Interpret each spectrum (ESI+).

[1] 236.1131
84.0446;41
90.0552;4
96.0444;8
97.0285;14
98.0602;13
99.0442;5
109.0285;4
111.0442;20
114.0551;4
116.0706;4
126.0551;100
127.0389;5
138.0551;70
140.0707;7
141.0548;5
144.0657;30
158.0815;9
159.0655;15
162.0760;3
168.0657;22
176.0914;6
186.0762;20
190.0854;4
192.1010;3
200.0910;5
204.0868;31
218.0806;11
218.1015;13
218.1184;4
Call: [M+H]+ of C9H17NO6; probably Methyl 2-acetamido-2-deoxy-glucopyranoside, COC1OC(CO)C(O)C(O)C1NC(C)=O or a near isomer. Likely class: Organooxygen compounds. It comes off at 54 s.
Peak formulas, by exact mass: 218.1015 = C9H16NO5+; 204.0868 = C8H14NO5+; 200.0910 = C9H14NO4+; 186.0762 = C8H12NO4+; 176.0914 = C7H14NO4+; 168.0657 = C8H10NO3+; 159.0655 = C7H11O4+; 158.0815 = C7H12NO3+; 144.0657 = C6H10NO3+; 141.0548 = C7H9O3+; 140.0707 = C7H10NO2+; 138.0551 = C7H8NO2+; 127.0389 = C6H7O3+; 126.0551 = C6H8NO2+; 116.0706 = C5H10NO2+; 111.0442 = C6H7O2+; 99.0442 = C5H7O2+; 98.0602 = C5H8NO+; 97.0285 = C5H5O2+; 96.0444 = C5H6NO+; 84.0446 = C4H6NO+

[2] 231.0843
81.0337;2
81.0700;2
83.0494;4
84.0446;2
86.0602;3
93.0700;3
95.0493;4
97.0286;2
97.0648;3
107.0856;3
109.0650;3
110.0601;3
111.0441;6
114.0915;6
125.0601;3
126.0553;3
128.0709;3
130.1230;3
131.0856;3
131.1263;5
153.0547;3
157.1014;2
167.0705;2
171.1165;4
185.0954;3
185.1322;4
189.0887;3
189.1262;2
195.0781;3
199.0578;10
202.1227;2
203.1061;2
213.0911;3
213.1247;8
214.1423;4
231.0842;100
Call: Precursor loses CH4O to 199.0578. Low-mass fragments fit 171.1165 C13H15+, 157.1014 C12H13+, 131.0856 C10H11+, 128.0709 C6H10NO2+, 126.0553 C6H8NO2+, 110.0601 C6H8NO+, 107.0856 C8H11+, 95.0493 C6H7O+, 93.0700 C7H9+, 86.0602 C4H8NO+, 84.0446 C4H6NO+, 81.0700 C6H9+, 81.0337 C5H5O+. It comes off at 56 s.

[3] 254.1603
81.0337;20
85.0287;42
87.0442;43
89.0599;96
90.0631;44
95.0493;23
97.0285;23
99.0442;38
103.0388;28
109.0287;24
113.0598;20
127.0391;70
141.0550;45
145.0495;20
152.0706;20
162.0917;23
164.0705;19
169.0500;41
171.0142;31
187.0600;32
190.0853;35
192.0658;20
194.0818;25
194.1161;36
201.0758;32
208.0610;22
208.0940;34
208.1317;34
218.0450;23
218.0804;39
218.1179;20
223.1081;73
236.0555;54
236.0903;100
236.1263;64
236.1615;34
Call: Tentative composition C10H24NO6+. This scan alone may not settle the call. It comes off at 57 s.

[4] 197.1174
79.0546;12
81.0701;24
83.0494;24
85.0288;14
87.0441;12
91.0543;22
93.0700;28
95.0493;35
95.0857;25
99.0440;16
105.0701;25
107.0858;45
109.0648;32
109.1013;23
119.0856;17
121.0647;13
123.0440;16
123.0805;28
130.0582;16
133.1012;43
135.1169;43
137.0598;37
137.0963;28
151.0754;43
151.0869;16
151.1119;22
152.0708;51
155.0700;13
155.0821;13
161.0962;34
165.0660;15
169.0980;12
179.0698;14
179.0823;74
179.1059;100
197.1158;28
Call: [M+H]+ of C11H16O3; probably Loliolide, CC1(C)CC(O)CC2(C)OC(=O)C=C12 or a near isomer. Likely class: Benzofurans. It comes off at 54 s.
Chance of each structure for C11H16O3 [M+H]+: Loliolide, CC1(C)CC(O)CC2(C)OC(=O)C=C12, p=39%; none of these, p=61%
Peak formulas, by exact mass: 197.1158 = C11H17O3+ (precursor); 179.1059 = C11H15O2+; 161.0962 = C11H13O+; 155.0700 = C8H11O3+; 151.1119 = C10H15O+; 151.0754 = C9H11O2+; 137.0963 = C9H13O+; 137.0598 = C8H9O2+; 135.1169 = C10H15+; 133.1012 = C10H13+; 123.0805 = C8H11O+; 123.0440 = C7H7O2+; 121.0647 = C8H9O+; 119.0856 = C9H11+; 109.1013 = C8H13+; 109.0648 = C7H9O+; 107.0858 = C8H11+; 105.0701 = C8H9+; 99.0440 = C5H7O2+; 95.0857 = C7H11+; 95.0493 = C6H7O+; 93.0700 = C7H9+; 91.0543 = C7H7+; 87.0441 = C4H7O2+; 85.0288 = C4H5O2+; 83.0494 = C5H7O+; 81.0701 = C6H9+; 79.0546 = C6H7+

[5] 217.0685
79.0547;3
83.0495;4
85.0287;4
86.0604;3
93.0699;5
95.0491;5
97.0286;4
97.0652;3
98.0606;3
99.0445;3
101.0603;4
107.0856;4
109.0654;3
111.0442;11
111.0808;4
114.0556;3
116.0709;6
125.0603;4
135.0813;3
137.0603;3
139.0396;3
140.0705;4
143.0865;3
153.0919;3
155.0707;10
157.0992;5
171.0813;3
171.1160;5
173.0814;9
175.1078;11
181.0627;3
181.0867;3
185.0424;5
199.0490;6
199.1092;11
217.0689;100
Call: Tentative composition C7H14NaO6+. This scan alone may not settle the call. It comes off at 54 s.

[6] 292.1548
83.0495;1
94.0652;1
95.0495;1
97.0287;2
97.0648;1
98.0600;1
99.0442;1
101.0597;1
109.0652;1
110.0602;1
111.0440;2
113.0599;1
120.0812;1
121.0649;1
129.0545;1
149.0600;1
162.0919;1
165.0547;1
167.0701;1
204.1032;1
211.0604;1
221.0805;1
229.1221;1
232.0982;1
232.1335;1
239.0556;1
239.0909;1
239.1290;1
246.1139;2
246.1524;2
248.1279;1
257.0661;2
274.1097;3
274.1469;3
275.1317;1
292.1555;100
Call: Tentative composition C16H22NO4+. It comes off at 52 s.
Peak formulas, by exact mass: 292.1555 = C16H22NO4+ (precursor); 248.1279 = C14H18NO3+; 232.1335 = C14H18NO2+; 229.1221 = C15H17O2+; 221.0805 = C12H13O4+; 167.0701 = C9H11O3+; 165.0547 = C9H9O3+; 162.0919 = C10H12NO+; 149.0600 = C9H9O2+; 129.0545 = C6H9O3+; 121.0649 = C8H9O+; 120.0812 = C8H10N+; 113.0599 = C6H9O2+; 111.0440 = C6H7O2+; 110.0602 = C6H8NO+; 109.0652 = C7H9O+; 101.0597 = C5H9O2+; 99.0442 = C5H7O2+; 98.0600 = C5H8NO+; 97.0648 = C6H9O+; 97.0287 = C5H5O2+; 95.0495 = C6H7O+; 94.0652 = C6H8N+; 83.0495 = C5H7O+

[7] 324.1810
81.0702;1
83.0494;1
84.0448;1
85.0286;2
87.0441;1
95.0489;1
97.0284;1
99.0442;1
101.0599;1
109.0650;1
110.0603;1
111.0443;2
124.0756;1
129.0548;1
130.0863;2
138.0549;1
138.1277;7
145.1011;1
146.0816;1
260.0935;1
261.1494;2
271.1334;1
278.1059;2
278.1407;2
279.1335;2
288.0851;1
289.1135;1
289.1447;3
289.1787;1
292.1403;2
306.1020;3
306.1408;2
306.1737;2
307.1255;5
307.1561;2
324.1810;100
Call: Tentative composition C17H26NO5+. It comes off at 51 s.
Peak formulas, by exact mass: 324.1810 = C17H26NO5+ (precursor); 271.1334 = C17H19O3+; 261.1494 = C16H21O3+; 146.0816 = C6H12NO3+; 145.1011 = C11H13+; 138.1277 = C9H16N+; 138.0549 = C7H8NO2+; 130.0863 = C6H12NO2+; 129.0548 = C6H9O3+; 124.0756 = C7H10NO+; 111.0443 = C6H7O2+; 110.0603 = C6H8NO+; 109.0650 = C7H9O+; 101.0599 = C5H9O2+; 99.0442 = C5H7O2+; 97.0284 = C5H5O2+; 95.0489 = C6H7O+; 87.0441 = C4H7O2+; 85.0286 = C4H5O2+; 84.0448 = C4H6NO+; 83.0494 = C5H7O+; 81.0702 = C6H9+

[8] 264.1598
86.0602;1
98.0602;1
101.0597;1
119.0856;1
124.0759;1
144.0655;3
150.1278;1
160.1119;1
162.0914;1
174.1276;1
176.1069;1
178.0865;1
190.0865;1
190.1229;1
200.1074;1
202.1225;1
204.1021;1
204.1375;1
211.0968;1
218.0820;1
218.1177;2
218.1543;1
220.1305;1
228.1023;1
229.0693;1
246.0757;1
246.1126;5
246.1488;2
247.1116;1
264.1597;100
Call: The ion is C15H22NO3+. It comes off at 51 s.
Peak formulas, by exact mass: 264.1597 = C15H22NO3+ (precursor); 246.1488 = C15H20NO2+; 218.1543 = C14H20NO+; 218.1177 = C13H16NO2+; 204.1375 = C13H18NO+; 204.1021 = C12H14NO2+; 202.1225 = C13H16NO+; 200.1074 = C13H14NO+; 190.1229 = C12H16NO+; 190.0865 = C11H12NO2+; 178.0865 = C10H12NO2+; 176.1069 = C11H14NO+; 174.1276 = C12H16N+; 162.0914 = C10H12NO+; 160.1119 = C11H14N+; 150.1278 = C10H16N+; 144.0655 = C6H10NO3+; 124.0759 = C7H10NO+; 119.0856 = C9H11+; 101.0597 = C5H9O2+; 98.0602 = C5H8NO+; 86.0602 = C4H8NO+

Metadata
Source given for the study: environmental samples
Mass spectrometer: Q Exactive
Study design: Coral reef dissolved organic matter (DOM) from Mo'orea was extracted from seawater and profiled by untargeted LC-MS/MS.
Setting: coral reef, Mo'orea
Method: Q Exactive LC-MS/MS, PPL extract
Material: seawater DOM (PPL extract)
Dataset: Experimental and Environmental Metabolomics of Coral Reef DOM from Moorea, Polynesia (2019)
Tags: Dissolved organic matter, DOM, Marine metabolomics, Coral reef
